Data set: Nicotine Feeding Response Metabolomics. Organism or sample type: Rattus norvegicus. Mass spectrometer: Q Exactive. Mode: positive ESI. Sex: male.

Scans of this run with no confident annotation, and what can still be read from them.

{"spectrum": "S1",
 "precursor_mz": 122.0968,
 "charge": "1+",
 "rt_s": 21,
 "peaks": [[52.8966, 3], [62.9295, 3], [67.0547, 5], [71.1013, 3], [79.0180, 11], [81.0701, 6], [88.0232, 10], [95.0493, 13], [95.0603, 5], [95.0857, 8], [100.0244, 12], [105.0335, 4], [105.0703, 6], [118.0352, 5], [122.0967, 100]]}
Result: Ion formula probably C8H12N+. This spectrum alone may not be enough to confirm it.

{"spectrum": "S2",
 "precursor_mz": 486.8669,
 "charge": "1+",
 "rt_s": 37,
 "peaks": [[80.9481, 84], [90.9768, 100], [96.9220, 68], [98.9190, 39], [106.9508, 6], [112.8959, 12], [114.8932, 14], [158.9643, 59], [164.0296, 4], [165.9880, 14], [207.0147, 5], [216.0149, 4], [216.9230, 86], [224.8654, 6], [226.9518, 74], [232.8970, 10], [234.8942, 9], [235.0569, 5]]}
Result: Reads as inorganic or metal-containing ion.

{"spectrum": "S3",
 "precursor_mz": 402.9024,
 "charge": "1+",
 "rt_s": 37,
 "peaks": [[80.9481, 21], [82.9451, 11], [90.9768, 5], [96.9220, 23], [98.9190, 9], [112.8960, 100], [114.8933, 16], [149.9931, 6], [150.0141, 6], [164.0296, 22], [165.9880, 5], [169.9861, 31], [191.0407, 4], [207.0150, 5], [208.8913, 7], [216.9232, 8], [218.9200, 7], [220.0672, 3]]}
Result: Reads as inorganic or metal-containing ion.
